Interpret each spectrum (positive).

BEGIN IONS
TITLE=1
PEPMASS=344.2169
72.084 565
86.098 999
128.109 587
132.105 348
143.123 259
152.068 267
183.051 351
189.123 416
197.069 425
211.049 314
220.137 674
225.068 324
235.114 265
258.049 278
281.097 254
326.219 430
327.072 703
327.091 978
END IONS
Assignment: Fragments with one fitting formula: 86.098 C5H12N+. Often a marker: 86.098 (leucine or isoleucine immonium); isomers are possible. Retention time: 14.4 min.

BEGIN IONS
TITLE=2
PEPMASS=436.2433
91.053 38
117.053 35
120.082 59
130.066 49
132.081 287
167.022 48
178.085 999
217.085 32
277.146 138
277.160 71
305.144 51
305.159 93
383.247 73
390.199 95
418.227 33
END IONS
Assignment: Fragments with one fitting formula: 132.081 C9H10N+, 120.082 C8H10N+. Retention time: 14.4 min.

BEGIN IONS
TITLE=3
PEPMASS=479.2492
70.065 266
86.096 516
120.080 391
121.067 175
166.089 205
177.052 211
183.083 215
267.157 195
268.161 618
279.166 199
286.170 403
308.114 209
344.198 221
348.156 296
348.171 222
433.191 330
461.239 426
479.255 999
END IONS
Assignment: Mass differences fit H2O to 461.239. Fragments with one fitting formula: 86.096 C5H12N+, 70.065 C4H8N+. Often a marker: 86.096 (leucine or isoleucine immonium), 70.065 (proline immonium); isomers are possible. Retention time: 14.4 min.

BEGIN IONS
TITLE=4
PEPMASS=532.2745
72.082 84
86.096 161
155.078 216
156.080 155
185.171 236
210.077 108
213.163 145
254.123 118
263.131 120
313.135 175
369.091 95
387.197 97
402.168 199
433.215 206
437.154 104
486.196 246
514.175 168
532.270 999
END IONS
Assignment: Fragments with one fitting formula: 86.096 C5H12N+. Often a marker: 86.096 (leucine or isoleucine immonium); isomers are possible. Retention time: 14.4 min.

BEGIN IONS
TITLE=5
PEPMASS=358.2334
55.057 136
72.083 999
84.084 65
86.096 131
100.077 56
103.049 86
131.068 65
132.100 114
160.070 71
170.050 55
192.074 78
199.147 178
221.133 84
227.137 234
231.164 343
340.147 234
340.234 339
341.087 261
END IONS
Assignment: Fragments with one fitting formula: 100.077 C5H10NO+, 86.096 C5H12N+. Retention time: 14.4 min.

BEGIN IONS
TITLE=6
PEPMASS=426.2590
72.084 509
86.097 870 C5H12N+
99.048 343
116.073 371
152.109 535
166.118 263 C5H16N3O3+
167.076 264
170.117 399 C9H16NO2+
184.135 844 C10H18NO2+
198.116 999
212.134 667
215.137 318
229.150 290
265.194 208 C20H25+
293.188 262
311.180 180
311.204 270
408.128 206
END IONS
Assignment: Ion formula probably C21H36N3O6+. Confidence 0.57. Retention time: 14.4 min.
Candidates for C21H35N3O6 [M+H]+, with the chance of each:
CCCNC(=O)C1CCCOC1C(=O)NC(C(=O)N1CCCC1C(=O)O)C(C)CC, p=11%
none of these, p=89%

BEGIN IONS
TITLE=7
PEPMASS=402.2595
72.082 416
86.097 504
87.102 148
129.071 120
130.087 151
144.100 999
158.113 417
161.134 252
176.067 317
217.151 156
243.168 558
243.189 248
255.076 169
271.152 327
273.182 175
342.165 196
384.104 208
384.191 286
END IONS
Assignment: Fragments with one fitting formula: 130.087 C6H12NO2+, 129.071 C10H9+, 86.097 C5H12N+. Often a marker: 86.097 (leucine or isoleucine immonium); isomers are possible. Retention time: 14.4 min.

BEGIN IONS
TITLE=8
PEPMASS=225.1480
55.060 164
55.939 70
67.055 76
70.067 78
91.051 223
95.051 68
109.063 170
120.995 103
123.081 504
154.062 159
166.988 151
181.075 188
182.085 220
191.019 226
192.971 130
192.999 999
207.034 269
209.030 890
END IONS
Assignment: Ion formula probably C13H21O3+. Much of the strong signal is not assigned to this ion. Retention time: 14.4 min.

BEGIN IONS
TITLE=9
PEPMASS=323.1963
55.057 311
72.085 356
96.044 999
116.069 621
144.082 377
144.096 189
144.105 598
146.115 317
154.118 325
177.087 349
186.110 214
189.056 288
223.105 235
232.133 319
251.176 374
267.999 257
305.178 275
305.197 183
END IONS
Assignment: Ion formula probably C17H27N2O4+. Retention time: 14.4 min.

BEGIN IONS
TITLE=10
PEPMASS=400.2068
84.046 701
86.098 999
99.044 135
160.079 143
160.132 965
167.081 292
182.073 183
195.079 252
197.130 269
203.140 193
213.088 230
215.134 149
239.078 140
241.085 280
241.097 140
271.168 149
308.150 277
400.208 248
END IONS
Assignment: Mass differences fit C8H13NO5 to 197.130. Retention time: 14.4 min.

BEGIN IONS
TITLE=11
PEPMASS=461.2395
70.067 125
86.097 999 C5H12N+
110.052 78
120.082 596 C8H10N+
155.078 246
166.086 645 C9H12NO2+
177.084 132
183.079 168
215.143 182 C15H19O+
219.151 377 C13H19N2O+
247.149 176 C19H19+
268.173 365
279.174 373 C20H23O+
284.100 146
296.164 395 C19H22NO2+
348.169 208 C21H22N3O2+
415.135 76
443.241 105
END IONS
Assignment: Ion formula probably C23H33N4O6+. Confidence 0.80. Retention time: 14.4 min.

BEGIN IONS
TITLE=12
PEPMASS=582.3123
70.068 30
86.097 462 C5H12N+
116.071 96 C5H10NO2+
195.068 32
213.090 68 C14H13O2+
229.155 76 C11H21N2O3+
241.086 72 C15H13O3+
326.167 225 C10H24N5O7+
354.133 34
354.166 929 C16H24N3O6+
439.252 592
467.250 999 C22H35N4O7+
582.310 175 precursor
END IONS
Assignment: C27H44N5O9+; most likely C27H43N5O9 as [M+H]+. No structure assigned. Confidence 0.87. Retention time: 14.4 min.

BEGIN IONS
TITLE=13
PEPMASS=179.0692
51.024 83 C4H3+
66.048 63
79.058 35
91.055 260 C7H7+
94.044 113
122.030 172
122.041 43
132.081 134
137.059 999 C8H9O2+
151.066 96
164.049 100
179.072 469 precursor
END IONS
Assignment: Ion formula probably C10H11O3+. This spectrum alone may not be enough to confirm it. Confidence 0.66. Retention time: 14.4 min.

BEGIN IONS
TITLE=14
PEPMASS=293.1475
55.059 51
72.083 224
77.040 117
91.057 115
93.069 70 C7H9+
99.041 60 C3H8NaO2+
103.056 200
120.082 999 C8H10N+
143.076 41
145.102 114 C11H13+
146.117 300 C7H16NO2+
149.024 73 C8H5O3+
189.082 47
194.127 108
219.148 51 C11H20N2NaO+
247.107 122 C11H16N2NaO3+
275.155 185
275.191 57
END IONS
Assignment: C13H22N2NaO4+; most likely C13H22N2O4 as [M+Na]+. No structure assigned. Likely class: Carboxylic acids and derivatives. This ion alone may not settle the call. Confidence 0.80. Retention time: 14.4 min.

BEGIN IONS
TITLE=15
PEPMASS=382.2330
82.065 401 C5H8N+
86.098 391
110.059 655 C6H8NO+
137.058 320
138.054 999 C7H8NO2+
138.093 107 C8H12NO+
162.088 174 C5H12N3O3+
166.091 117
221.101 135
223.138 238
223.149 426
224.095 136
283.123 153
287.074 154
296.155 353
338.214 168
364.097 196
364.118 130
END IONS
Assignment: C17H33N3NaO5+; most likely C17H33N3O5 as [M+Na]+. No structure assigned. This ion alone may not settle the call. Confidence 0.77. Retention time: 14.4 min.

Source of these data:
Source given for the study: vinegar
Acquired on: Agilent 5977B,  TripleTOF5600
Sample metadata: material: commercial vinegar
Project: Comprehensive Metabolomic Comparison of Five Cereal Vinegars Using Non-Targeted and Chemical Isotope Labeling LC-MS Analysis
Tags: GC-MS, LC-MS
